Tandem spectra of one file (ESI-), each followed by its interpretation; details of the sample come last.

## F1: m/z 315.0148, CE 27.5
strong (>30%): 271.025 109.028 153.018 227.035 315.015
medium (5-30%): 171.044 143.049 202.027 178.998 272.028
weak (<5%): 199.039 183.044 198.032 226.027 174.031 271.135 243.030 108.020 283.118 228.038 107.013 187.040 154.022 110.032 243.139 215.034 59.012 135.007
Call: C15H7O8-; most likely C15H8O8 as [M-H]-. No structure assigned.

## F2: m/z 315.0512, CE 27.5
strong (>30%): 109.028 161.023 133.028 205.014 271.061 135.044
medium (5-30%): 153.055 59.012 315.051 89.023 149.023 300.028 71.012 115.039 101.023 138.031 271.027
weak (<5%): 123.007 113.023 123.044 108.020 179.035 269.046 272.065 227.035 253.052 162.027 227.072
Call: C16H11O7-; most likely C16H12O7 as [M-H]-. No structure assigned.

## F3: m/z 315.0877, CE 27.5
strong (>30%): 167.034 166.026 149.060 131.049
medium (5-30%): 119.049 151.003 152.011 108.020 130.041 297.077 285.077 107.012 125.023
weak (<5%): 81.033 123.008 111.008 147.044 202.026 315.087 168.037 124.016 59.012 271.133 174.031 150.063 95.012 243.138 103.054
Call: Composition C17H15O6-; not identified further.

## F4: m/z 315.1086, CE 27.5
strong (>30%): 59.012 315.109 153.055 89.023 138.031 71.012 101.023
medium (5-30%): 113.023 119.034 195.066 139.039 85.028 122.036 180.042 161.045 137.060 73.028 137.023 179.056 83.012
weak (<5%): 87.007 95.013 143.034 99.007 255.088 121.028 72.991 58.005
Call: Low-mass fragments fit 138.031 C5H4N3O2-, 122.036 C5H4N3O-.

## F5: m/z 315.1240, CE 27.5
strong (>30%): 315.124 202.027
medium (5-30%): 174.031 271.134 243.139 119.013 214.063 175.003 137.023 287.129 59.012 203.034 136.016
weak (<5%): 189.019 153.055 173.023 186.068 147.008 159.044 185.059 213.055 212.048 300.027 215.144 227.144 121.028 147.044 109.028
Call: C18H19O5-; most likely C18H20O5 as [M-H]-. No structure assigned.
Peaks: 153.055 C8H9O3- | 202.027 C11H6O4-• | 215.144 C15H19O- loss of C3O4 | 227.144 C16H19O- loss of C2O4 | 243.139 C16H19O2- loss of C2O3 | 271.134 C17H19O3- loss of CO2 | 287.129 C17H19O4- loss of CO | 315.124 C18H19O5- (precursor)
Candidates for C18H20O5 [M-H]-, with the chance of each: 0.12 CC1CC=CC(=O)CCCC=Cc2cc(O)cc(O)c2C(=O)O1 | 0.07 Paecilomycin P, CC1CC=CCC(=O)CCC=Cc2cc(O)cc(O)c2C(=O)O1 | 0.05 Lentinellic acid, CC1(C)CC2C3OC(=O)C(C(=O)O)=CC3=C3C(=O)CC3(C)C2C1 | 0.76 something else

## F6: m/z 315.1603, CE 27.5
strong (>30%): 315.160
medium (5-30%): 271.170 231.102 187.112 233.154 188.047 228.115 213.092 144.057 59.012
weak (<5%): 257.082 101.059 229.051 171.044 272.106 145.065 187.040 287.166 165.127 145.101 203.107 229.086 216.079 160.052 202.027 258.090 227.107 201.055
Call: C19H23O4-; most likely C19H24O4 as [M-H]-. No structure assigned.
Peaks: 187.040 C11H7O3- | 187.112 C13H15O- | 188.047 C11H8O3-• | 201.055 C12H9O3- | 213.092 C14H13O2- | 227.107 C15H15O2- loss of C4H8O2 | 228.115 C15H16O2-• | 229.051 C13H9O4- loss of C6H14 | 231.102 C14H15O3- loss of C5H8O | 233.154 C15H21O2- loss of C4H2O2 | 257.082 C15H13O4- loss of C4H10 | 271.170 C18H23O2- loss of CO2 | 272.106 C16H16O4-• | 287.166 C18H23O3- loss of CO | 315.160 C19H23O4- (precursor)

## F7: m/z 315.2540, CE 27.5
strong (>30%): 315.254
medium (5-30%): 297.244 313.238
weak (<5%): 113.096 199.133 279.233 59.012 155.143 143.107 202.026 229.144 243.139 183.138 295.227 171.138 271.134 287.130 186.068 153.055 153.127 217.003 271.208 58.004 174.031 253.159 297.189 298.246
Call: Best ion formula, uncertain: C18H35O4-. This spectrum alone may not be enough to confirm it.
Peaks: 199.133 C11H19O3- | 229.144 C12H21O4- loss of C6H14 | 279.233 C18H31O2- loss of 2 H2O | 297.244 C18H33O3- loss of H2O | 315.254 C18H35O4- (precursor)
Candidates for C18H36O4 [M-H]-, with the chance of each: 0.53 9,10-Dihydroxystearic acid, CCCCCCCCC(O)C(O)CCCCCCCC(=O)O | 0.47 something else

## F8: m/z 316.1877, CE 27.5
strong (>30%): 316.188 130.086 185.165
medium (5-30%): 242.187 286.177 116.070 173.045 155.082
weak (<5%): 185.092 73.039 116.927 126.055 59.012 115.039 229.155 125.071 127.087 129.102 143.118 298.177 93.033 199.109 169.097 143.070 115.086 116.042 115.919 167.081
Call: Best ion formula, uncertain: C14H26N3O5-. This spectrum alone may not be enough to confirm it.

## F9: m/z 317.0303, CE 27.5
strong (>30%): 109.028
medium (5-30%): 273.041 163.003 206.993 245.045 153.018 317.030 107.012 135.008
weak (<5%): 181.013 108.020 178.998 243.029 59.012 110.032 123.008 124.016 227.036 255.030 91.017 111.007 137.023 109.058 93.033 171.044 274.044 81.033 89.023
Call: C15H9O8-; most likely C15H10O8 as [M-H]-. No structure assigned.

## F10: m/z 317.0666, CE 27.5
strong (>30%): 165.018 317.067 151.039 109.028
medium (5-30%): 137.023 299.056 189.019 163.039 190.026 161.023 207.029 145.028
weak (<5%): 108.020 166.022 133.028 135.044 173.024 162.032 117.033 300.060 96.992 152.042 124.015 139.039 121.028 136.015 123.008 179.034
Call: Composition C16H13O7-; not identified further.

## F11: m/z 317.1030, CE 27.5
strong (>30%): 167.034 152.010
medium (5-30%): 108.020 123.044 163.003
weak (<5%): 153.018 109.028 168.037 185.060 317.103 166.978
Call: C17H17O6-; most likely C17H18O6 as [M-H]-. No structure assigned.

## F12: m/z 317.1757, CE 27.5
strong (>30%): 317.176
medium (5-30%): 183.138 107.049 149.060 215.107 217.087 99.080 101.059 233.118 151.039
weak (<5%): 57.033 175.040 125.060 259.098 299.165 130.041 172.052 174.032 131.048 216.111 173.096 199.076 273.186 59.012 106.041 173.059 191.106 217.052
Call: C19H25O4-; most likely C19H26O4 as [M-H]-. No structure assigned.

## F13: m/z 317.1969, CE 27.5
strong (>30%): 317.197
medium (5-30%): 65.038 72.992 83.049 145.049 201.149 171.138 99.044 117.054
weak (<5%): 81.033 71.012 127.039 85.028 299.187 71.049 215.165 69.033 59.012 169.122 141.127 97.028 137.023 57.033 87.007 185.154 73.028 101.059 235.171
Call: Composition C16H29O6-; not identified further.

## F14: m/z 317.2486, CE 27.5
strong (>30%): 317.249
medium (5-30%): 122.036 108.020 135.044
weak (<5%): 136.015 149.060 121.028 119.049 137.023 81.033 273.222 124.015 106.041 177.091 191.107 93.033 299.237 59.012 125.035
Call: Low-mass fragments fit 108.020 C4H2N3O-, 106.041 C5H4N3-.

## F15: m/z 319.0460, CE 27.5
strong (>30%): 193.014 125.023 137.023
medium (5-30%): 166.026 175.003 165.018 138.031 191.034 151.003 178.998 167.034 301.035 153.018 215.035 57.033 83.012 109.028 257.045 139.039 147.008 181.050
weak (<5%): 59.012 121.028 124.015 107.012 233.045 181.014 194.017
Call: Losses from the precursor: H2O to 301.035. Low-mass fragments fit 166.026 C6H4N3O3-, 138.031 C5H4N3O2-.

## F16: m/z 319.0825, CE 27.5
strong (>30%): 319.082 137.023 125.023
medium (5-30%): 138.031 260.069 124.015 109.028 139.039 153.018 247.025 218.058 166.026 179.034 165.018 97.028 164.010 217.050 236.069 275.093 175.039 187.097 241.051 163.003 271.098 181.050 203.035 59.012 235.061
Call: Losses from the precursor: CO2 to 275.093. Low-mass fragments fit 166.026 C6H4N3O3-, 138.031 C5H4N3O2-.

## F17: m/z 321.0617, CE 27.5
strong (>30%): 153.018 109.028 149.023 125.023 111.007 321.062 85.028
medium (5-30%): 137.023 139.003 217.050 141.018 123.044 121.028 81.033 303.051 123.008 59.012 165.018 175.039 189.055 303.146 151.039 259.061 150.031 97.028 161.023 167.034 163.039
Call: Composition C15H13O8-; not identified further.

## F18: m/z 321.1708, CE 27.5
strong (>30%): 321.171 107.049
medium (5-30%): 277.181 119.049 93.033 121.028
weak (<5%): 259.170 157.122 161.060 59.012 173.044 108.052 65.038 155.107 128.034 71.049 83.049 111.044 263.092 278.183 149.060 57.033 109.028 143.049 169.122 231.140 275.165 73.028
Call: C18H25O5-; most likely C18H26O5 as [M-H]-. No structure assigned.

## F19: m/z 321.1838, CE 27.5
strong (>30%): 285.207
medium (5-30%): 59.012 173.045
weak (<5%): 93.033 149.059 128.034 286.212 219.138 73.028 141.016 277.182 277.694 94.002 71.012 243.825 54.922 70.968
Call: Best ion formula, uncertain: C16H30ClO4-.
Peaks: 285.207 C16H29O4- loss of HCl

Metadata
Organism listed for the study: Ginkgo biloba
Instrument: Q Exactive
Study: Reference metabolome of Ginkgo biloba, several tissues, redundant spectra removed
